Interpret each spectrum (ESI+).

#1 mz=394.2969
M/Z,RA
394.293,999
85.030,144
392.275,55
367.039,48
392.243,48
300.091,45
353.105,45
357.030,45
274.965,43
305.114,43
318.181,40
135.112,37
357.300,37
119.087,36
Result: By mass alone: 119.087 C9H11+. Eluted at 7.2 min.

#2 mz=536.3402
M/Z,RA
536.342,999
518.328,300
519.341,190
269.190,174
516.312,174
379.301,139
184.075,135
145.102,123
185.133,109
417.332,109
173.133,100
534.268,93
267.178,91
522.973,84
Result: By mass alone: 173.133 C13H17+, 145.102 C11H13+. Eluted at 6.3 min.

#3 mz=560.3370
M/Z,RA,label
542.328,999,C28H49NO7P+
184.074,582,C5H15NO4P+
560.338,186,C28H51NO8P+ precursor
543.340,130,
558.320,101,
557.302,64,
499.675,61,
544.315,56,
334.910,50,
542.267,49,
124.997,46,
104.107,45,C5H14NO+
528.200,44,
310.992,41,
Result: Likely the lipid LPC 20:4;O (C28H50NO8P, [M+H]+). Estimated probability 0.73. Eluted at 6.7 min.

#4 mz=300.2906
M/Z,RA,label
300.290,999,C18H38NO2+ precursor
264.269,441,C18H34N+
282.283,229,
95.086,63,C7H11+
283.281,51,
165.012,42,
240.056,38,
137.059,36,
247.244,36,C18H31+
101.064,31,
210.149,31,
251.033,31,
255.999,29,
265.278,29,
Result: C18H38NO2+; most likely C18H37NO2 as [M+H]+. No structure assigned. Estimated probability 0.87. Eluted at 6.0 min.

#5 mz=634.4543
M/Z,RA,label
634.455,999,C33H64NO10+ precursor
133.087,152,C6H13O3+
89.060,128,C4H9O2+
247.207,123,C17H27O+
617.423,121,
291.234,96,C19H31O2+
177.115,81,C11H15NO+•
553.299,73,
87.044,65,C4H7O2+
165.088,54,
149.098,34,
191.106,34,
121.065,33,C8H9O+
618.442,33,
Result: Ion formula C33H64NO10+; adduct and structure open. A better scan would help confirm this. Estimated probability 0.98. Eluted at 8.9 min.

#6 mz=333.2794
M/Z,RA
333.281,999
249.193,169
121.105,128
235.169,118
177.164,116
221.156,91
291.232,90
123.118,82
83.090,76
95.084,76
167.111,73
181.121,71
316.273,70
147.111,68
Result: Tentative composition C22H37O2+. Eluted at 10.8 min.

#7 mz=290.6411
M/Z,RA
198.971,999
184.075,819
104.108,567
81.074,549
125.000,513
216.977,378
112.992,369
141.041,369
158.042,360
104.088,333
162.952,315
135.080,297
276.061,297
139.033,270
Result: No annotation. Eluted at 7.6 min.

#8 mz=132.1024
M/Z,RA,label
132.103,999,C6H14NO2+ precursor
86.097,591,C5H12N+
120.026,150,
106.015,89,
115.963,82,
129.036,58,
97.010,55,
87.991,51,
111.020,51,
112.021,51,
98.009,50,
101.011,48,
Result: Tentatively Leucine, CC(C)CC(N)C(=O)O or a related isomer (C6H13NO2, [M+H]+). Estimated probability 0.61. Eluted at 9.8 min.
Structure candidates for C6H13NO2 [M+H]+, most likely first: Leucine, CC(C)CC(N)C(=O)O, p=61% | Isoleucine, CCC(C)C(N)C(=O)O, p=8% | something else, p=31%

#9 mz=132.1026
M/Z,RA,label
132.103,999,C6H14NO2+ precursor
86.097,761,C5H12N+
115.963,158,
111.020,127,
98.011,73,
118.971,52,
123.961,49,
74.935,45,
97.011,45,
100.014,42,
Result: Tentatively Leucine, CC(C)CC(N)C(=O)O or a related isomer (C6H13NO2, [M+H]+). Class: Carboxylic acids and derivatives. A better scan would help confirm this. Estimated probability 0.58. Eluted at 9.8 min.
Structure candidates for C6H13NO2 [M+H]+, most likely first: Leucine, CC(C)CC(N)C(=O)O, p=58% | Isoleucine, CCC(C)C(N)C(=O)O, p=8% | something else, p=34%

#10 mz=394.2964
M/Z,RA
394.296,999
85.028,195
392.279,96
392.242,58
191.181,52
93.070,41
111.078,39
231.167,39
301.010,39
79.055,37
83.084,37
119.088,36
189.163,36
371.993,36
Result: Tentative composition C23H40NO4+. Eluted at 7.4 min.

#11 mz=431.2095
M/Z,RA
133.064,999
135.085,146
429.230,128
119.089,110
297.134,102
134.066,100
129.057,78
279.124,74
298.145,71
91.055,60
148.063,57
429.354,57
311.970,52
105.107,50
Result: Tentative composition C24H31O7+. A better scan would help confirm this. Eluted at 7.1 min.

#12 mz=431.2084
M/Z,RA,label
133.065,999,C9H9O+
297.134,307,C15H21O6+
279.118,107,
429.217,58,
151.076,57,C9H11O2+
280.123,48,
119.084,45,
134.070,42,
298.132,40,
Result: Tentative composition C24H31O7+. A better scan would help confirm this. Estimated probability 0.81. Eluted at 7.1 min.

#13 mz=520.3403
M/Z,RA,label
184.074,999,C5H15NO4P+
520.341,475,C26H51NO7P+ precursor
125.000,46,C2H6O4P+
Result: Likely the lipid LPC 18:2 (C26H50NO7P, [M+H]+). Estimated probability 0.84. Eluted at 7.8 min.

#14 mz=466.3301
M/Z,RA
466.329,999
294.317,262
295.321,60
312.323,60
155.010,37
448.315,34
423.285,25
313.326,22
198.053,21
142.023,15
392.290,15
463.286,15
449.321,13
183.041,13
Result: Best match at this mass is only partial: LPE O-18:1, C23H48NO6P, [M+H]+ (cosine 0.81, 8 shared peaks). Eluted at 9.2 min.

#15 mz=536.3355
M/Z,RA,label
518.327,999,C26H49NO7P+
184.073,726,C5H15NO4P+
519.330,288,
536.339,255,C26H51NO8P+ precursor
104.109,154,
500.312,62,
520.333,61,
125.000,57,C2H6O4P+
439.098,55,
185.082,49,C9H13O4+
534.312,49,
515.082,47,
86.098,45,C5H12N+
335.261,40,C21H35O3+
Result: Tentative composition C26H51NO8P+. This ion alone may not settle the call. Estimated probability 0.64. Eluted at 6.6 min.

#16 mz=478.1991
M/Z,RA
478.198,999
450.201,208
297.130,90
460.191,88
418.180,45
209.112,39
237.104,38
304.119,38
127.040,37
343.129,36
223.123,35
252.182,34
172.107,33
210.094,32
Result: Tentative composition C26H28N3O6+. A better scan would help confirm this. Eluted at 6.8 min.

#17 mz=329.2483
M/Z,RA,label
329.248,999,C22H33O2+ precursor
313.276,120,
239.235,84,
311.238,76,C22H31O+
175.148,65,C13H19+
81.071,57,C6H9+
131.085,53,C10H11+
109.101,51,C8H13+
145.104,44,
135.118,41,C10H15+
187.149,41,C14H19+
173.132,40,C13H17+
147.119,40,
312.240,40,
Result: Ion formula C22H33O2+; adduct and structure open. Estimated probability 1.00. Eluted at 10.0 min.

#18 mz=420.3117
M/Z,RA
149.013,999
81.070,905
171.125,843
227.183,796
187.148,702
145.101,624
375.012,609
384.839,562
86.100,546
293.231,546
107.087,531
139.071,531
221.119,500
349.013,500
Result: Tentative composition C25H42NO4+. Much of the strong signal is not assigned to this ion. Eluted at 9.5 min.

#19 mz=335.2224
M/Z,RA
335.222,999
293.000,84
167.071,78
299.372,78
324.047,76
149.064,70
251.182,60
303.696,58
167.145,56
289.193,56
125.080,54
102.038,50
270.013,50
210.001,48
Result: Tentative composition C20H31O4+. Eluted at 7.5 min.

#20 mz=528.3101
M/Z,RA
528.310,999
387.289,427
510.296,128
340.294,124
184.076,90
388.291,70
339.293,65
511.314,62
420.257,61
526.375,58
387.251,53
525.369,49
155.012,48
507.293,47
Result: Tentative composition C27H47NO7P+. Eluted at 8.3 min.

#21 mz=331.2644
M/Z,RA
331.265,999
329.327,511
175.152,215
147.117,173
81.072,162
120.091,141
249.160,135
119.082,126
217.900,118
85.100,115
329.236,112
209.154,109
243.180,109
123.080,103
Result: Tentative composition C22H35O2+. Much of the strong signal is not assigned to this ion. Eluted at 10.3 min.

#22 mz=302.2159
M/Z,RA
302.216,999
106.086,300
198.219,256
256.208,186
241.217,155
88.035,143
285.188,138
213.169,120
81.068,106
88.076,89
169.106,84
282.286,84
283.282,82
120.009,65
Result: Tentative composition C16H32NO2S+. A better scan would help confirm this. Eluted at 7.8 min.

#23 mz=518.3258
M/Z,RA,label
184.074,999,C5H15NO4P+
518.324,642,C26H49NO7P+ precursor
125.000,126,C2H6O4P+
516.306,91,
335.264,46,
Result: Likely the lipid LPC 18:3 (C26H48NO7P, [M+H]+). Estimated probability 0.79. Eluted at 7.5 min.

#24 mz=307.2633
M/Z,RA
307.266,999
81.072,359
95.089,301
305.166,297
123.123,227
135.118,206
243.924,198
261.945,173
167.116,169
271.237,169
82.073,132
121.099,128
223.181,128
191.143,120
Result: Ion formula C20H35O2+; adduct and structure open. Much of the strong signal is not assigned to this ion. Eluted at 10.5 min.

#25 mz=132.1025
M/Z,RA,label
132.103,999,C6H14NO2+ precursor
86.097,548,C5H12N+
118.966,59,
120.024,55,
98.008,49,
88.021,47,
91.964,43,
108.958,29,
Result: Tentatively Leucine, CC(C)CC(N)C(=O)O or a related isomer (C6H13NO2, [M+H]+). Class: Carboxylic acids and derivatives. A better scan would help confirm this. Estimated probability 0.58. Eluted at 9.2 min.
Structure candidates for C6H13NO2 [M+H]+, most likely first: Leucine, CC(C)CC(N)C(=O)O, p=58% | Isoleucine, CCC(C)C(N)C(=O)O, p=8% | something else, p=34%

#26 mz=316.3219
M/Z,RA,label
316.321,999,C19H42NO2+ precursor
106.087,71,C4H12NO2+
149.059,19,
85.103,18,
300.295,11,
282.282,10,C18H36NO+
102.094,8,
105.036,7,
314.279,7,
83.086,6,C6H11+
88.075,6,
173.143,6,
221.898,6,
149.031,6,
Result: C19H42NO2+; most likely C19H41NO2 as [M+H]+. No structure assigned. A better scan would help confirm this. Estimated probability 0.86. Eluted at 7.4 min.
Structure candidates, most likely first: 2-[2-hydroxyethyl(pentadecyl)amino]ethanol, CCCCCCCCCCCCCCCN(CCO)CCO as [M+H]+, p=32% | FA 19:0, CCCCCCCCCCCCCCCCCCC(=O)O as [M+NH4]+, p=9% | Methyl stearate, CCCCCCCCCCCCCCCCCC(=O)OC as [M+NH4]+, p=6% | something else, p=53%

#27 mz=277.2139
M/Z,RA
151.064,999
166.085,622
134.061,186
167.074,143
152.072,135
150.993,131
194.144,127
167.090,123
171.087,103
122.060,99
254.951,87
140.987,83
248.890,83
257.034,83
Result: Ion formula C16H30NaO2+; adduct and structure open. This ion alone may not settle the call. Much of the strong signal is not assigned to this ion. Eluted at 10.0 min.

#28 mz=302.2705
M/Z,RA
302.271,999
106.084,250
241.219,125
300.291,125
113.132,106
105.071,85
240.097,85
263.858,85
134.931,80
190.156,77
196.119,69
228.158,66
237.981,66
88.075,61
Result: Tentative composition C17H36NO3+. A better scan would help confirm this. Eluted at 7.4 min.

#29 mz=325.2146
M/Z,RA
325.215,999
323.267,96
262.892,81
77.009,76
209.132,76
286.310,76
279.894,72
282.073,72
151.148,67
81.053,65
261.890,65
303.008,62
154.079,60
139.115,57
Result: Ion formula C20H30NaO2+; adduct and structure open. This ion alone may not settle the call. Eluted at 9.6 min.

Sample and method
Organism: Mus musculus
Mass spectrometer: Bruker impact HD (Q-TOF)
Material: placenta
Time: embryonic day 17.5
Title: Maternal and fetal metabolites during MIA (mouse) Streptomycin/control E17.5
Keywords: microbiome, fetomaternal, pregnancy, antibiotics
